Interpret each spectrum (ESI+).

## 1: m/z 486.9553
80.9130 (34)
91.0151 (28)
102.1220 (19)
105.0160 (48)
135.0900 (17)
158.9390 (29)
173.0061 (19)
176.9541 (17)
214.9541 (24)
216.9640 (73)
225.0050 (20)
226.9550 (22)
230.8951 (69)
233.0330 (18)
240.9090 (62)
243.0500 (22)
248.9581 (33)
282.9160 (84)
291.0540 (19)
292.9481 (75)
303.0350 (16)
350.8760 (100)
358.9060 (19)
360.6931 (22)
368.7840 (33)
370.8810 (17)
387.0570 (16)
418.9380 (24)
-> Likely inorganic or metal-containing ion. RT 394 s.

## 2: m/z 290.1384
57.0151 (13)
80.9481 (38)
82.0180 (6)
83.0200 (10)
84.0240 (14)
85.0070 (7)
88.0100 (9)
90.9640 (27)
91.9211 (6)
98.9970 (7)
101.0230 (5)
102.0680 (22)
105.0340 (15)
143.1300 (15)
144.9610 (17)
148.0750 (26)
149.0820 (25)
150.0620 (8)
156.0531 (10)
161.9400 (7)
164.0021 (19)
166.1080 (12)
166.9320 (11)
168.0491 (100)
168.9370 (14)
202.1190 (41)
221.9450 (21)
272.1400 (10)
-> Tentative composition C16H20NO4+. This scan alone may not settle the call. Much of the strong signal is not assigned to this ion. RT 394 s.

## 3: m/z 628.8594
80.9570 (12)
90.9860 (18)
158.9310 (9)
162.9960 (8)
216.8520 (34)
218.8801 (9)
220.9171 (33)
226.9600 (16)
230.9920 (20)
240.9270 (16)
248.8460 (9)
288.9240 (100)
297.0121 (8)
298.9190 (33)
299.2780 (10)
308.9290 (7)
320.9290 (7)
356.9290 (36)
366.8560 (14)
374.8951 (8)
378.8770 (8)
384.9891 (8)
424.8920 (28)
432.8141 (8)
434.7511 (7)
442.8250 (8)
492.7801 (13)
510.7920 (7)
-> Likely inorganic or metal-containing ion. RT 394 s.

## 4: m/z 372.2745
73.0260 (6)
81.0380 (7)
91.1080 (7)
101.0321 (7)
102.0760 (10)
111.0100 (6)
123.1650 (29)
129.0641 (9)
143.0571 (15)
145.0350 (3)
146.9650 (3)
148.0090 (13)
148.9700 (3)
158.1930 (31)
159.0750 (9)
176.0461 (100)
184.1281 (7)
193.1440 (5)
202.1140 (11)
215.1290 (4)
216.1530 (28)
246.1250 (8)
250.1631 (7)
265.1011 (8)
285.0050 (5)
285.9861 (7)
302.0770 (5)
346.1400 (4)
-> Tentative composition C20H38NO5+. RT 395 s.

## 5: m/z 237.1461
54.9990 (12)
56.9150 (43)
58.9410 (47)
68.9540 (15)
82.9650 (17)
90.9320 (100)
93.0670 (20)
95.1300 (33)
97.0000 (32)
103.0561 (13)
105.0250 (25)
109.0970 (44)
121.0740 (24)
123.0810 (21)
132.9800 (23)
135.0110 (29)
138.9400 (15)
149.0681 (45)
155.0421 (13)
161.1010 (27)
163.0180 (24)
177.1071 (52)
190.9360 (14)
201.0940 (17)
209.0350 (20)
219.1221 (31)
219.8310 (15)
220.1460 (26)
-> Not annotated. RT 395 s.

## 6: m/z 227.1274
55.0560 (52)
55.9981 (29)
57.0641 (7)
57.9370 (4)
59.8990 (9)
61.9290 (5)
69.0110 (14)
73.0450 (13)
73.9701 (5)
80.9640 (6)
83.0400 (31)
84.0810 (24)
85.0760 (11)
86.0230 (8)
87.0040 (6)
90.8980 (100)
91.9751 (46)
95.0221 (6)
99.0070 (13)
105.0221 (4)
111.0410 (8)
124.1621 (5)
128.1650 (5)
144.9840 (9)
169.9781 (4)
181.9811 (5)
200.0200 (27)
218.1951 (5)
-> Unknown. RT 397 s.

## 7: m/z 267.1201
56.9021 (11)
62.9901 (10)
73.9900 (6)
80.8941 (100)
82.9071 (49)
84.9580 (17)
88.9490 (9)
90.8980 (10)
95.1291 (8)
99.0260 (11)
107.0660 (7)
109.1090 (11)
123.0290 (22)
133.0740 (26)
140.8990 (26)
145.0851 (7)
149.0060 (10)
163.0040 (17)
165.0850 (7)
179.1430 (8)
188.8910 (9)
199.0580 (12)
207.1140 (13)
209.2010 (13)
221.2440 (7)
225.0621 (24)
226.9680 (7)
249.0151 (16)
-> Neutral losses: C5H8 to 199.0580. RT 399 s.

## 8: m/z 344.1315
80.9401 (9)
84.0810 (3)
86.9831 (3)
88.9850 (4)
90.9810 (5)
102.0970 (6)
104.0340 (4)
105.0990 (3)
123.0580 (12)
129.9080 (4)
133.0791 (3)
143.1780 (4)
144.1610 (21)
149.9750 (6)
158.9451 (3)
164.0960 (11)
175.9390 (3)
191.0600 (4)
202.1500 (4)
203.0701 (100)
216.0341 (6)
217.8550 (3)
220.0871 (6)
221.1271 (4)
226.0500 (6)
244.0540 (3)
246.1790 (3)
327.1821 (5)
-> Tentative composition C19H22NO3S+. RT 399 s.
Assigned peaks: m/z 203.0701 C12H11O3+ (C7H11NS lost); m/z 226.0500 C13H8NO3+ (C6H14S lost)

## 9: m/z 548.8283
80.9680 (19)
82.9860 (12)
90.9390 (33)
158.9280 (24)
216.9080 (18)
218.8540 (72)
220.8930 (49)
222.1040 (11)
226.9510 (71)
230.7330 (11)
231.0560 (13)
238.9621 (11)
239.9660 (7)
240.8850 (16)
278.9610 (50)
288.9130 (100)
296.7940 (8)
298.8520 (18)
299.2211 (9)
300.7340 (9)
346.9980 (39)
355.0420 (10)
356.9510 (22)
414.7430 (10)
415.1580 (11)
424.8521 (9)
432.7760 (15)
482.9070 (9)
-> Likely inorganic or metal-containing ion. RT 399 s.

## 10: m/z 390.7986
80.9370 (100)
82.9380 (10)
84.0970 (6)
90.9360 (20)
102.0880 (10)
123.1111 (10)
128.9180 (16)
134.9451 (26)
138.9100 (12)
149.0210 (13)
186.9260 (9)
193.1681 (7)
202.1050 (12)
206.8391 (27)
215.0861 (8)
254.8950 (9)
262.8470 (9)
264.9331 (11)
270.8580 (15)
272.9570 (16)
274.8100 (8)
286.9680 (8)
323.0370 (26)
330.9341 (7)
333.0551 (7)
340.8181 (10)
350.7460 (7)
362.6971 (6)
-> Likely inorganic or metal-containing ion. RT 400 s.

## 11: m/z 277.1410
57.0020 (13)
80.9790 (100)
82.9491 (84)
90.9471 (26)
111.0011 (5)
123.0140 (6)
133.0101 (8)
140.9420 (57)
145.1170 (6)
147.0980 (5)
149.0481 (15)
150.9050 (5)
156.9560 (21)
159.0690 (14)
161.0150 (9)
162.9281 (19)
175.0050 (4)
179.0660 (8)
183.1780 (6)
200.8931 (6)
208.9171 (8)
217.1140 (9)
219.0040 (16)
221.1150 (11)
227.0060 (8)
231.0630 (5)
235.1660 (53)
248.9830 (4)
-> Tentative composition C14H22NaO4+. This ion alone may not settle the call. Much of the strong signal is not assigned to this ion. RT 402 s.

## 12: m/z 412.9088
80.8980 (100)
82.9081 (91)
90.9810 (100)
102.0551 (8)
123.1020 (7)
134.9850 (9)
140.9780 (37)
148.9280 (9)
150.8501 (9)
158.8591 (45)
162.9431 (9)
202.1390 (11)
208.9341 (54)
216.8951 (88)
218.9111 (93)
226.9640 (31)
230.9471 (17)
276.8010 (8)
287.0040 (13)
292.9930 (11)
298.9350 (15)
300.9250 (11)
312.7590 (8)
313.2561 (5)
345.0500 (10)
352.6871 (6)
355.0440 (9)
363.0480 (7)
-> Likely inorganic or metal-containing ion. RT 402 s.

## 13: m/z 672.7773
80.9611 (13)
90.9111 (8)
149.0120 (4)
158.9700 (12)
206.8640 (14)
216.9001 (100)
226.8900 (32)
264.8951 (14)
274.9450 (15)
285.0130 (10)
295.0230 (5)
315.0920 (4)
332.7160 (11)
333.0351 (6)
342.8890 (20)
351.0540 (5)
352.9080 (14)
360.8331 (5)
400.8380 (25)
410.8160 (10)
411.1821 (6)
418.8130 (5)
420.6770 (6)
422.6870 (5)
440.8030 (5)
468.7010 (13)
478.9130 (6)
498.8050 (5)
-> Likely inorganic or metal-containing ion. RT 404 s.

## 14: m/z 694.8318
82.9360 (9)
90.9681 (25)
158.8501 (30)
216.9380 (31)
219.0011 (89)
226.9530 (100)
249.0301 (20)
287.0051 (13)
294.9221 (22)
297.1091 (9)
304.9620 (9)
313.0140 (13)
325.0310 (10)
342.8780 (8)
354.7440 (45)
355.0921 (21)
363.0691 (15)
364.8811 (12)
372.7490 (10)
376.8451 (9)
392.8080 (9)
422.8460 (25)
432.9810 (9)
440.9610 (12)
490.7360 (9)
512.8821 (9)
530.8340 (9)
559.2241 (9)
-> Likely inorganic or metal-containing ion. RT 405 s.

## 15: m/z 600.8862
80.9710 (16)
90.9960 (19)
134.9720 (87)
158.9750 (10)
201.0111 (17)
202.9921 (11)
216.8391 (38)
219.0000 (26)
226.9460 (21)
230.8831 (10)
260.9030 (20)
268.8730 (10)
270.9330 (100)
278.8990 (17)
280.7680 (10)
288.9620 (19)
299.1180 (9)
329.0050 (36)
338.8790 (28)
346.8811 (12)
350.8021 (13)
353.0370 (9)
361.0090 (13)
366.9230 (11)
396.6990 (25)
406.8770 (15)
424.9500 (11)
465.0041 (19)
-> Likely inorganic or metal-containing ion. RT 405 s.

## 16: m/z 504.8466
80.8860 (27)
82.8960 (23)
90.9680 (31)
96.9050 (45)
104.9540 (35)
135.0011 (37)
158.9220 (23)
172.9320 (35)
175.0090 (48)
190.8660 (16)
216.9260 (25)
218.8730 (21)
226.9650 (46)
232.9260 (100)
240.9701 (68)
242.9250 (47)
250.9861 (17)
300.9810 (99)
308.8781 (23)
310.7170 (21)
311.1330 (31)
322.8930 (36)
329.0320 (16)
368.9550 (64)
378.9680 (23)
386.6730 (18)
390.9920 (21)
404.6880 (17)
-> Likely inorganic or metal-containing ion. RT 405 s.

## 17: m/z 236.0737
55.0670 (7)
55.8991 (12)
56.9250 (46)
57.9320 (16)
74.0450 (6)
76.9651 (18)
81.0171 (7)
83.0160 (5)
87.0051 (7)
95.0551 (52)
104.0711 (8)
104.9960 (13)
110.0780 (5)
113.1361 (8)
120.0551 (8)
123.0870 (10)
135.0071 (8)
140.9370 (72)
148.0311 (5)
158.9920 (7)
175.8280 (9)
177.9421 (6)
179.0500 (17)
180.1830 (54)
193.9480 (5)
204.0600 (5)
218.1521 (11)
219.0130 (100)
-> Neutral losses: C2H8NO4P to 95.0551. RT 406 s.

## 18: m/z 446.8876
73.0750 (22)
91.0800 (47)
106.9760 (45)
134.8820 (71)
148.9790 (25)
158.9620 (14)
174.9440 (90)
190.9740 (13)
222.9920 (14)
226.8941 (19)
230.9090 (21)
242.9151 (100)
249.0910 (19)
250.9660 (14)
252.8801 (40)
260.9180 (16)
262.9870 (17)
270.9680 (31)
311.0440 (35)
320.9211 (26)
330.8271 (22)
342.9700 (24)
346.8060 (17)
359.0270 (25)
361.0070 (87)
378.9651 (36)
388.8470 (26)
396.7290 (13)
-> Likely inorganic or metal-containing ion. RT 406 s.

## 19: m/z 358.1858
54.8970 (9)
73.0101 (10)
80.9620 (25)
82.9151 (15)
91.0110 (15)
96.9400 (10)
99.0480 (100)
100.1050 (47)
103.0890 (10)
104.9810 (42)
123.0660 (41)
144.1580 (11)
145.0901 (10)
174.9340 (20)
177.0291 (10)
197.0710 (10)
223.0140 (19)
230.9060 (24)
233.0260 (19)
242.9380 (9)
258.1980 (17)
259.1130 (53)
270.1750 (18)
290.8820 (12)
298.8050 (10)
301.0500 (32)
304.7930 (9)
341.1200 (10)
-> Composition C17H28NO7+; not identified further. This scan alone may not settle the call. Much of the strong signal is not assigned to this ion. RT 406 s.

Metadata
Sample origin: Homo sapiens
Instrument: Orbitrap Eclipse
Study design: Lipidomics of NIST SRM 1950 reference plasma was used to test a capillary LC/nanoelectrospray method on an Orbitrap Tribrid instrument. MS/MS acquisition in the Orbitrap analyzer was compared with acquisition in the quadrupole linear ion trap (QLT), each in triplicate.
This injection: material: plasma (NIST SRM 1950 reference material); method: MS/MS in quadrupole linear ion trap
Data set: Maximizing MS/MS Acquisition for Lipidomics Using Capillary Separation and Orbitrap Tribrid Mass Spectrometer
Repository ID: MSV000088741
